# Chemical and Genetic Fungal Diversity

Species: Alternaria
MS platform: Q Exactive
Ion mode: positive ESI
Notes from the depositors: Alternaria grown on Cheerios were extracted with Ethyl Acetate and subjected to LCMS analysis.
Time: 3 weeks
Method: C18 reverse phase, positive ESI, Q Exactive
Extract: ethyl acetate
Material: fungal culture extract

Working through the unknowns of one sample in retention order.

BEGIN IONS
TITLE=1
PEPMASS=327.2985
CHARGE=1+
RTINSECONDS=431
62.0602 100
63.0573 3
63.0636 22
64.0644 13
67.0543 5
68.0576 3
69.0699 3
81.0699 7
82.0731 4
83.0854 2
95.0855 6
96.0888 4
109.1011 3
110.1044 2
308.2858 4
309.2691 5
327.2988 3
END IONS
Low-mass fragments fit 95.0855 C7H11+, 81.0699 C6H9+, 67.0543 C5H7+, 62.0602 C2H8NO+. No confident formula. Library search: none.

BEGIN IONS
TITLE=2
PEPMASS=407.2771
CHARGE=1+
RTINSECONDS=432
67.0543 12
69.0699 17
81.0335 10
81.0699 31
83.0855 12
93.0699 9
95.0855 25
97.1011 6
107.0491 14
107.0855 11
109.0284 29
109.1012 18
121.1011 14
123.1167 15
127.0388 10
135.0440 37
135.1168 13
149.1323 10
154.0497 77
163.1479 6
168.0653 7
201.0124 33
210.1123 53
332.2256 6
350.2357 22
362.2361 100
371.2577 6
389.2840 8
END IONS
Tentative composition C22H40NaO5+. Another ion of the same compound would help confirm this.

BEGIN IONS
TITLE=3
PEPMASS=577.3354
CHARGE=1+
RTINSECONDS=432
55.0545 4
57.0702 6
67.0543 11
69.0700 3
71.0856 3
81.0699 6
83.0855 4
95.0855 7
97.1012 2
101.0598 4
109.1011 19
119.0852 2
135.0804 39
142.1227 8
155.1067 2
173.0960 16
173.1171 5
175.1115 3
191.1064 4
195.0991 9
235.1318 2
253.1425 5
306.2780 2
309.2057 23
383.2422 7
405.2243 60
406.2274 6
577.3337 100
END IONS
Likely formula C30H50O9 ([M+Na]+, ion C30H50NaO9+). Estimated probability 0.81.

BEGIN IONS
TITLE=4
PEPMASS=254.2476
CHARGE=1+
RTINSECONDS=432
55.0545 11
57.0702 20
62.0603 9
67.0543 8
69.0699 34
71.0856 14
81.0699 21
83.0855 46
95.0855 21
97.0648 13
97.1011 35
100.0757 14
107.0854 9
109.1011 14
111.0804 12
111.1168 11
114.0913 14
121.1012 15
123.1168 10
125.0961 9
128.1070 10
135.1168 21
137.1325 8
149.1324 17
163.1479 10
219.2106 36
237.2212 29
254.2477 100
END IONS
Precursor loses NH3 to 237.2212, H2O + NH3 to 219.2106. Fragment formulas: 219.2106 C16H27+, 97.1011 C7H13+, 83.0855 C6H11+. Likely formula C16H31NO ([M+H]+, ion C16H32NO+). Class: Fatty Acyls. Estimated probability 0.75.

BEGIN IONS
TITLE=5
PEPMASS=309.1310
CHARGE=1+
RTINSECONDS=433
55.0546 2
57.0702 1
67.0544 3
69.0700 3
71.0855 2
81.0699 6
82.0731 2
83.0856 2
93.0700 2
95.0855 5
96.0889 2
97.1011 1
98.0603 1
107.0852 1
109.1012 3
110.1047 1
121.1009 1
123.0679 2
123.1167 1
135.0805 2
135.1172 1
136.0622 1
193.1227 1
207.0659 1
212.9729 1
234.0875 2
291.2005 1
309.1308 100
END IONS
Main product ions: 95.0855 C7H11+, 81.0699 C6H9+, 69.0700 C5H9+, 67.0544 C5H7+. Likely formula C14H22O6 ([M+Na]+, ion C14H22NaO6+). Estimated probability 0.78.

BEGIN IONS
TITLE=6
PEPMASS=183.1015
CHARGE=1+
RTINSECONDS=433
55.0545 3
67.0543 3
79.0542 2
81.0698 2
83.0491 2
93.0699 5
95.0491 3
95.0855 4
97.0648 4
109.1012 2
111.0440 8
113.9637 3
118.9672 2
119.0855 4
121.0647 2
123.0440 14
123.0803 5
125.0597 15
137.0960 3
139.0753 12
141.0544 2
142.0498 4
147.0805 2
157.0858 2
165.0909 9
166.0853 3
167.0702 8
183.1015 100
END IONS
Precursor loses H2O to 165.0909, CH2O2 to 137.0960, C2H4O2 to 123.0803, CH2O2 + H2O to 119.0855. Main product ions: 167.0702 C9H11O3+, 165.0909 C10H13O2+, 139.0753 C8H11O2+, 125.0597 C7H9O2+, 123.0440 C7H7O2+, 111.0440 C6H7O2+. Likely formula C10H14O3 ([M+H]+, ion C10H15O3+). Estimated probability 0.86.

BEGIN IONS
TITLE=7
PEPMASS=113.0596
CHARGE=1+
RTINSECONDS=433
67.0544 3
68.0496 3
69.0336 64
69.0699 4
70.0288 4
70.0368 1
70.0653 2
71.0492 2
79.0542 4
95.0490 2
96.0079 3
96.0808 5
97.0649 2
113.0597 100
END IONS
Peaks explained: 69.0699 C5H9+, 69.0336 C4H5O+, 67.0544 C5H7+. [M+H-H2O]+ of C6H10O3; best candidate, uncertain: (Hydroxyethyl)methacrylate, C=C(C)C(=O)OCCO. Estimated probability 0.67.
Candidates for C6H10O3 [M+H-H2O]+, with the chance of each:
0.67 (Hydroxyethyl)methacrylate, C=C(C)C(=O)OCCO
0.33 something else

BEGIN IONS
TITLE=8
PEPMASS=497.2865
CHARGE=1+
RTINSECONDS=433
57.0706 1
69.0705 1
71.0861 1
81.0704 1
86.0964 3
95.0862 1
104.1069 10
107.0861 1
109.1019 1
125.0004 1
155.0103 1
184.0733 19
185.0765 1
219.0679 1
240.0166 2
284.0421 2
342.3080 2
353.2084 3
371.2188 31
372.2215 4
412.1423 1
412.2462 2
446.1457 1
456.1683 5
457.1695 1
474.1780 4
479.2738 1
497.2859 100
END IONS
Low-mass fragments fit 104.1069 C5H14NO+, 86.0964 C5H12N+. No confident formula. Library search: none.

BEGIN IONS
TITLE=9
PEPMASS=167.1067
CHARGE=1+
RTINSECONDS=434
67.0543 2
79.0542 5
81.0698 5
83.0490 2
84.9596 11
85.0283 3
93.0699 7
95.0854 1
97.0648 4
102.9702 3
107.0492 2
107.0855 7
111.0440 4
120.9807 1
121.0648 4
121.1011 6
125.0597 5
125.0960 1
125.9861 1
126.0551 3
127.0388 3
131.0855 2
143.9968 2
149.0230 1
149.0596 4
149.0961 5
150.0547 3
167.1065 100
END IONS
Precursor loses H2O to 149.0961, C3H6 to 125.0597, CH2O2 to 121.1011, C2H4O2 to 107.0855. Composition C10H15O2+; not identified further. Estimated probability 1.00.

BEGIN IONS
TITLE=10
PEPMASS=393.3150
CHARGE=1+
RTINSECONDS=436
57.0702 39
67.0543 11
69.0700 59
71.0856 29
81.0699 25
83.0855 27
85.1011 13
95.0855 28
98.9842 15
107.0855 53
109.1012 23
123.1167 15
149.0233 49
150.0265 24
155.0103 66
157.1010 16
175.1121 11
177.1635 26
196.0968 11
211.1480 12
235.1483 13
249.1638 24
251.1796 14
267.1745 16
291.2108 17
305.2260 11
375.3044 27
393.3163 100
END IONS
Precursor loses H2O to 375.3044. Composition C28H41O+; not identified further. This scan alone may not settle the call. Estimated probability 0.95.

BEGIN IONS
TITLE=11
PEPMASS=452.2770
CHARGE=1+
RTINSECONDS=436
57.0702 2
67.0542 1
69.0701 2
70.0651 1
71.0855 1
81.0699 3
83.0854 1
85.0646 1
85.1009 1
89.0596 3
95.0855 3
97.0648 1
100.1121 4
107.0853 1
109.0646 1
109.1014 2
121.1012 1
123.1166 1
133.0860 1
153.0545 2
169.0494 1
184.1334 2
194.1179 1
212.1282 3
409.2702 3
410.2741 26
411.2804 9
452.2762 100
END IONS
Tentative composition C26H39NNaO4+. This scan alone may not settle the call.

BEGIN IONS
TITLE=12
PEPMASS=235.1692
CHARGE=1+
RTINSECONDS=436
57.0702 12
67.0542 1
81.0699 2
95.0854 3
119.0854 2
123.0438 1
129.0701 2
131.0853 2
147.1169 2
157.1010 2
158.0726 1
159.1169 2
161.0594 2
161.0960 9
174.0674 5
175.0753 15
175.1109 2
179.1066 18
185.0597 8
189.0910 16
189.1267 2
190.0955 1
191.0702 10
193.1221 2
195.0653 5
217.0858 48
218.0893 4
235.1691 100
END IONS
Precursor loses C4H8 to 179.1066. Likely formula C15H22O2 ([M+H]+, ion C15H23O2+).

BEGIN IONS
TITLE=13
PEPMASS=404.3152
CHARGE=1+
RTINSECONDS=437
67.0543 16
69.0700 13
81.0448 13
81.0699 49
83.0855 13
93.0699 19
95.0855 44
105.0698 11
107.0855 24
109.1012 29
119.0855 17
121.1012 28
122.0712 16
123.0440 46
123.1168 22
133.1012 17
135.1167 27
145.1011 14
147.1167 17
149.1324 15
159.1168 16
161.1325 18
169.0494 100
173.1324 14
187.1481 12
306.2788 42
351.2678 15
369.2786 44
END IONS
Precursor loses H2O + NH3 to 369.2786. Composition C25H42NO3+; not identified further. Estimated probability 1.00.

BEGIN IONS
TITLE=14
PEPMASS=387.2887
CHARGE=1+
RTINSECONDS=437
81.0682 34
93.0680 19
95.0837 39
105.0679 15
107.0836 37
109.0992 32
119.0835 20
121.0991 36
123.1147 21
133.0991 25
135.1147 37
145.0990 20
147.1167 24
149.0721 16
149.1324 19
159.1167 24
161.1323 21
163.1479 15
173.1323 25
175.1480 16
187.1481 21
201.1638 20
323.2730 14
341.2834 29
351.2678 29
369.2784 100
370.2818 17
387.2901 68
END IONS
Precursor loses H2O to 369.2784, 2 H2O to 351.2678, CH2O2 to 341.2834, CH2O2 + H2O to 323.2730. Composition C25H39O3+; not identified further. This scan alone may not settle the call. Estimated probability 0.98.

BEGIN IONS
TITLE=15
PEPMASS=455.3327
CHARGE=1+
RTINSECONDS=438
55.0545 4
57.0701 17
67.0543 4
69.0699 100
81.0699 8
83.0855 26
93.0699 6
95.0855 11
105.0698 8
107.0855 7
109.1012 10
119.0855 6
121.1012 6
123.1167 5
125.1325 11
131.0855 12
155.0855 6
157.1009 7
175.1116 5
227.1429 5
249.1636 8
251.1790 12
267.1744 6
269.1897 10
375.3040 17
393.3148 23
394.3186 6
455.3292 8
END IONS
Low-mass fragments fit 131.0855 C10H11+, 95.0855 C7H11+, 83.0855 C6H11+, 69.0699 C5H9+, 57.0701 C4H9+. No confident formula. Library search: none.

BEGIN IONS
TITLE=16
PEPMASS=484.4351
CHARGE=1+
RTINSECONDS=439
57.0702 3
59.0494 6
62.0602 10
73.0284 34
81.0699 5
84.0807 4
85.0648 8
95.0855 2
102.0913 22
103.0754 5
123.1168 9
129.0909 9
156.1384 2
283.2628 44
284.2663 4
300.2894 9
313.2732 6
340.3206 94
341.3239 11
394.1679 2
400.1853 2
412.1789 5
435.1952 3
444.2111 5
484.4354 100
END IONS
Tentative composition C29H58NO4+. Estimated probability 0.88.

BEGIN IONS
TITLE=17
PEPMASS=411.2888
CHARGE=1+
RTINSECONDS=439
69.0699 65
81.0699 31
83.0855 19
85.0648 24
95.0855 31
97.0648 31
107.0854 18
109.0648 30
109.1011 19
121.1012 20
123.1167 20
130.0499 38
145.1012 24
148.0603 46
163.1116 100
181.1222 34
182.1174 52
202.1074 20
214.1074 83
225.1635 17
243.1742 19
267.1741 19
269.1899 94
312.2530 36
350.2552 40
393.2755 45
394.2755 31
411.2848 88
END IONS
Low-mass fragments fit 163.1116 C11H15O+, 148.0603 C5H10NO4+, 130.0499 C5H8NO3+, 95.0855 C7H11+, 69.0699 C5H9+. No confident formula. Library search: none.

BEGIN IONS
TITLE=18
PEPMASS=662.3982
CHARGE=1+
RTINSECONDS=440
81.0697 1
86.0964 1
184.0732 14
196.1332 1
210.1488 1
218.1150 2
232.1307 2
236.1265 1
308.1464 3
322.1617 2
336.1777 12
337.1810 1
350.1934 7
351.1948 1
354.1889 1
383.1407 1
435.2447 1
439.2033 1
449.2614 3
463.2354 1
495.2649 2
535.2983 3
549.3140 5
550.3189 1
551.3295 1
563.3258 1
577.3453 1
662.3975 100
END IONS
Low-mass fragments fit 86.0964 C5H12N+, 81.0697 C6H9+. Candidate ion formulas, none certain: C33H57N3NaO9+ (score 0.29, explains 90%). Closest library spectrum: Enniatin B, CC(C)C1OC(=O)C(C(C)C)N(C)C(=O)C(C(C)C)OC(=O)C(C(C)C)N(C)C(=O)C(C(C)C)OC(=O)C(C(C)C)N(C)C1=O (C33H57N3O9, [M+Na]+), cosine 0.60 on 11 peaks; too weak to name it. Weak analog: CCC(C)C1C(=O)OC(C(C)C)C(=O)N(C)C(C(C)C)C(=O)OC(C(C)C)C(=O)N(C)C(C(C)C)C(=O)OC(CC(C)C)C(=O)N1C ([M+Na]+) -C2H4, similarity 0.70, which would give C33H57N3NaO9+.

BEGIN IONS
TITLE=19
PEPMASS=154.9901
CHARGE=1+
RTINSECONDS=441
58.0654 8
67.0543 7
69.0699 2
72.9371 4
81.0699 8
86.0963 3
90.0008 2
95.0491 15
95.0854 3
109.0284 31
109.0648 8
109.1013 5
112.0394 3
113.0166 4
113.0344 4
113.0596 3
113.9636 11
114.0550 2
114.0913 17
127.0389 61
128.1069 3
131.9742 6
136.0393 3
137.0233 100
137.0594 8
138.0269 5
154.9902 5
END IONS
Probably not a sample metabolite as such: iron adduct ion, FeC4H7N2O+. This scan alone may not settle the call. Estimated probability 0.91.
